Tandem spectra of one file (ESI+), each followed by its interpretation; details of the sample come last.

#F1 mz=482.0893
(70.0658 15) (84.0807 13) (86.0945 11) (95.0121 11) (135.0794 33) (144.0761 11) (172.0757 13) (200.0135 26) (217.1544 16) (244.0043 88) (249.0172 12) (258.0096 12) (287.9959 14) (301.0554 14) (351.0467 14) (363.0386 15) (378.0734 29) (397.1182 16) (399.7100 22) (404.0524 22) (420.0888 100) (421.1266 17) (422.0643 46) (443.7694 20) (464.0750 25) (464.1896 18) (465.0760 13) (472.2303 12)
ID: Small ions: 84.0807 C5H10N+, 70.0658 C4H8N+.

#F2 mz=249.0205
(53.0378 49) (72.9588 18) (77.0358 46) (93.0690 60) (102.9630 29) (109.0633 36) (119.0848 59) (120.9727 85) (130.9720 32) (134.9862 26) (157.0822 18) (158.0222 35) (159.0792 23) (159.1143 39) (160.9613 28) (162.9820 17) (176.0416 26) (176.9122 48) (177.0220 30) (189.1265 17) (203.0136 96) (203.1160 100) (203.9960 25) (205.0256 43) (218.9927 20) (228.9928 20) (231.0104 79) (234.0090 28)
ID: Mass differences fit H2O to 231.0104, C6H10O4 to 102.9630.

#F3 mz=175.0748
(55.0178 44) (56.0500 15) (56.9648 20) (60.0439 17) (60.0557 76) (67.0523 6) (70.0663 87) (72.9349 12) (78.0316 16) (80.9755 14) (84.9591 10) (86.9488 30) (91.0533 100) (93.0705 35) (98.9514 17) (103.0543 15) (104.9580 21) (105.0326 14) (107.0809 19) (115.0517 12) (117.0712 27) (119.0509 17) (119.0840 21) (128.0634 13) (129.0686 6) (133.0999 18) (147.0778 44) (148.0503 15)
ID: Small ions: 103.0543 C8H7+, 93.0705 C7H9+, 70.0663 C4H8N+, 56.0500 C3H6N+, 55.0178 C3H3O+.

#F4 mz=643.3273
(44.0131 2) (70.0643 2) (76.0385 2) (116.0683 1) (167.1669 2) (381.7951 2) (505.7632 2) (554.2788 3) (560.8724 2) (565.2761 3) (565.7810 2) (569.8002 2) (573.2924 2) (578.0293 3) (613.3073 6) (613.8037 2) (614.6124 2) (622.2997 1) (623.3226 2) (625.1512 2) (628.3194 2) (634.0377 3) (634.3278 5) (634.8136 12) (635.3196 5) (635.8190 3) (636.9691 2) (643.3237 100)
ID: Mass differences fit HF to 623.3226. Small ions: 76.0385 C2H6NO2+, 70.0643 C4H8N+.

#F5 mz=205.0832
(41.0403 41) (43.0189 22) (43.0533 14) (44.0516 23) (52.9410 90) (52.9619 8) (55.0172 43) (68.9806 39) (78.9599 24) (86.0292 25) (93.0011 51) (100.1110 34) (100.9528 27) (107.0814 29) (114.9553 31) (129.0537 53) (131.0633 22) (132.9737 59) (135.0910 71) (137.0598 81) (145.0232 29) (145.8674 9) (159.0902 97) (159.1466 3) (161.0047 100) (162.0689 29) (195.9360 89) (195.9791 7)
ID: Small ions: 135.0910 C8H11N2+, 100.1110 C6H14N+, 55.0172 C3H3O+, 43.0533 C3H7+, 43.0189 C2H3O+.

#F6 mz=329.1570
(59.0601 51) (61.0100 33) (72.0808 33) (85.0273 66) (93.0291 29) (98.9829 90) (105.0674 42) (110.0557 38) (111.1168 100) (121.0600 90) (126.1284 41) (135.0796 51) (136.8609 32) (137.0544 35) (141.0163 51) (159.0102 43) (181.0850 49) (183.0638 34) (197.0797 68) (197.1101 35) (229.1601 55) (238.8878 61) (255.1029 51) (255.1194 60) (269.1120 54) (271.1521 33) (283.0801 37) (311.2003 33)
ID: Small ions: 126.1284 C8H16N+, 111.1168 C8H15+, 72.0808 C4H10N+, 59.0601 C2H7N2+.

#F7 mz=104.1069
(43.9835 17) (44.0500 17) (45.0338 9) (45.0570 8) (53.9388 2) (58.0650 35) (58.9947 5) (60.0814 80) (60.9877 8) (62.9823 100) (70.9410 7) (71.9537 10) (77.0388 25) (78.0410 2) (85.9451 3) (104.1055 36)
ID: Ion formula C5H14NO+; adduct and structure open.

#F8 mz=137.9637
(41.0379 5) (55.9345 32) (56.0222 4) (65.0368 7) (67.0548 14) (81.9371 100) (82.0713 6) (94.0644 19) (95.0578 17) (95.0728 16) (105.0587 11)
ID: Likely inorganic or metal-containing ion.

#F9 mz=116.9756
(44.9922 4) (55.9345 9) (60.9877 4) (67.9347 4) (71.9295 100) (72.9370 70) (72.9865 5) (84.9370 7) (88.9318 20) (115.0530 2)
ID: Likely inorganic or metal-containing ion.

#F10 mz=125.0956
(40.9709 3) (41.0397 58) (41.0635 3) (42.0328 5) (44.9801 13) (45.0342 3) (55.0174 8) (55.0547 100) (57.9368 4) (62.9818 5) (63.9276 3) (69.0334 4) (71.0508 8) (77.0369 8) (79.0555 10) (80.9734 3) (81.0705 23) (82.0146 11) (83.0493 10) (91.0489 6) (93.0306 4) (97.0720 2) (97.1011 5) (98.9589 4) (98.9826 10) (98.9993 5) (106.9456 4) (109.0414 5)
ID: C8H13O+; most likely C8H12O as [M+H]+. No structure assigned.
Assigned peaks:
  41.0397 C3H5+ loss of C5H8O
  55.0174 C3H3O+ loss of C5H10
  55.0547 C4H7+ loss of C4H6O
  81.0705 C6H9+ loss of C2H4O
  83.0493 C5H7O+ loss of C3H6
  97.1011 C7H13+ loss of CO
Chance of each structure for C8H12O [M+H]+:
  2,4-Octadienal, CCCC=CC=CC=O, p=0.09
  4-methylhepta-2,4-dienal, CCC=C(C)C=CC=O, p=0.05
  6-methylhepta-2,4-dienal, CC(C)C=CC=CC=O, p=0.04
  none of these, p=0.82

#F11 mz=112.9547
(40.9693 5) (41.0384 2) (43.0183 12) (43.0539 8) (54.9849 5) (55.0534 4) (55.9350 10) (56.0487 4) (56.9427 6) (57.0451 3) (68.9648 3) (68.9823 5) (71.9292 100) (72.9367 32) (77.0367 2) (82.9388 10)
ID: Likely inorganic or metal-containing ion.

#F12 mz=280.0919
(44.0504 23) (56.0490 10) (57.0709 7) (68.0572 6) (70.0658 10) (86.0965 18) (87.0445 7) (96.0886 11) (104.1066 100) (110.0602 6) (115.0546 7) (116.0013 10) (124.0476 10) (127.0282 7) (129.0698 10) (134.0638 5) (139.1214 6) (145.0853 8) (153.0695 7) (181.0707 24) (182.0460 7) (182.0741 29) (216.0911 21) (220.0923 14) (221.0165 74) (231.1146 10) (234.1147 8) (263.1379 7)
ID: [M+Na]+ of C8H20NO6P, probably Glycero-3-phosphocholine, C[N+](C)(C)CCOP(=O)([O-])OCC(O)CO.
Assigned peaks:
  44.0504 C2H6N+
  56.0490 C3H6N+
  57.0709 C4H9+
  70.0658 C4H8N+
  86.0965 C5H12N+
  87.0445 C4H7O2+
  104.1066 C5H14NO+ choline
  110.0602 C6H8NO+
  145.0853 C7H13O3+
  221.0165 C5H11NaO6P+ (*CCOP(=O)([O-])OCC(O)CO)
Chance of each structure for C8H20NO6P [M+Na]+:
  Glycero-3-phosphocholine, C[N+](C)(C)CCOP(=O)([O-])OCC(O)CO, p=0.78
  beta-glycerylphosphocholine, C[N+](C)(C)CCOP(=O)([O-])OC(CO)CO, p=0.09
  none of these, p=0.13

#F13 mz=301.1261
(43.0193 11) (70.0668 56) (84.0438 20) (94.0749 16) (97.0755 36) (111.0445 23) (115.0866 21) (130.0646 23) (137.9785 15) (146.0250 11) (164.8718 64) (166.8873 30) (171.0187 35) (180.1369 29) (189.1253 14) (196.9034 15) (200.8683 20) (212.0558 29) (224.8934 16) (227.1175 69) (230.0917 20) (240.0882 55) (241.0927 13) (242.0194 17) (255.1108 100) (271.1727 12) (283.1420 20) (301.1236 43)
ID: Small ions: 130.0646 C9H8N+, 115.0866 C5H11N2O+, 111.0445 C6H7O2+, 97.0755 C5H9N2+, 84.0438 C4H6NO+.

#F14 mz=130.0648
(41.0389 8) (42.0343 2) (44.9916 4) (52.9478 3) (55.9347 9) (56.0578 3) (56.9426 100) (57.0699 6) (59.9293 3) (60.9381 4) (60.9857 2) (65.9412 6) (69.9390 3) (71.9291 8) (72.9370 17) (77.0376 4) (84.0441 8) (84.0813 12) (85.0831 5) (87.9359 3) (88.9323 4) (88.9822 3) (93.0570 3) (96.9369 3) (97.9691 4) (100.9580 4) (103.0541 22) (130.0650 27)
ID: Mass differences fit HCN to 103.0541. Small ions: 103.0541 C8H7+, 41.0389 C3H5+.

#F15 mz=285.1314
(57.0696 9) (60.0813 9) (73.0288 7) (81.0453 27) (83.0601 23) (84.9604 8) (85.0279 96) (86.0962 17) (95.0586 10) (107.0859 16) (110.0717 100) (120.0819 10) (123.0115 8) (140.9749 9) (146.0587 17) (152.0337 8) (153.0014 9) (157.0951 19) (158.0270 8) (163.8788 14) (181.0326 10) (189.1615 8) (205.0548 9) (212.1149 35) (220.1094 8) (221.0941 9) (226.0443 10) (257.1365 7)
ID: Small ions: 107.0859 C8H11+, 86.0962 C5H12N+, 85.0279 C4H5O2+, 83.0601 C4H7N2+, 81.0453 C4H5N2+, 73.0288 C3H5O2+, 60.0813 C3H10N+, 57.0696 C4H9+.

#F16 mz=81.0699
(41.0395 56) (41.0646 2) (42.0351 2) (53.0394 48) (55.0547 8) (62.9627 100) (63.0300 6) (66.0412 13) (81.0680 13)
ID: The ion at 41.0395 would be the monomer if this is a proton-bound dimer. Mass differences fit C2H4 to 53.0394. Small ions: 55.0547 C4H7+, 53.0394 C4H5+, 41.0395 C3H5+.

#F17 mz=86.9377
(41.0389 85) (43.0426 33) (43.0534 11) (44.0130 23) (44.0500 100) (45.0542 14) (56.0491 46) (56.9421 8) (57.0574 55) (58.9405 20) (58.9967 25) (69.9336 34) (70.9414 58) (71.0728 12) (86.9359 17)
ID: Unknown.

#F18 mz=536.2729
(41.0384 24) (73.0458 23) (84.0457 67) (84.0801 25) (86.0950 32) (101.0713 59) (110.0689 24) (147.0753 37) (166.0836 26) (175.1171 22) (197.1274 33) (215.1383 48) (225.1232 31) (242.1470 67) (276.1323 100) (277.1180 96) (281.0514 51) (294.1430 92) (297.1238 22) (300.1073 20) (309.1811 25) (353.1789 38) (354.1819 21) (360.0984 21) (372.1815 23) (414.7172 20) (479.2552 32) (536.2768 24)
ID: Small ions: 147.0753 C5H11N2O3+, 101.0713 C4H9N2O+, 86.0950 C5H12N+, 84.0801 C5H10N+, 41.0384 C3H5+.

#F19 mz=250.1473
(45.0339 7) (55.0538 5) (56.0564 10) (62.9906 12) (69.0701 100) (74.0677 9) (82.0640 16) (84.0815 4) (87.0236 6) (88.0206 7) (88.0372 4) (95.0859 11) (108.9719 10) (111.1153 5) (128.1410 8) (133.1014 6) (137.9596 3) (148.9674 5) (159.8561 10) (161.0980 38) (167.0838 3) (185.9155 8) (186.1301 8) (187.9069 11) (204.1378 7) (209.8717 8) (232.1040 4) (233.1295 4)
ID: Ranked ion formulas (unconfirmed): C11H24NO3S+ 0.53. If right, neutral C11H23NO3S, [M+H]+. If C11H24NO3S+: main product ions: 186.1301 C10H20NS+, 161.0980 C8H17OS+, 133.1014 C10H13+, 95.0859 C7H11+, 88.0206 C3H6NS+, 82.0640 C5H8N+, 69.0701 C5H9+, 62.9906 CH3OS+, 55.0538 C4H7+, 45.0339 C2H5O+.

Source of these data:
Species: Homo sapiens
Instrument: 6545 Q-TOF LC/MS
Project: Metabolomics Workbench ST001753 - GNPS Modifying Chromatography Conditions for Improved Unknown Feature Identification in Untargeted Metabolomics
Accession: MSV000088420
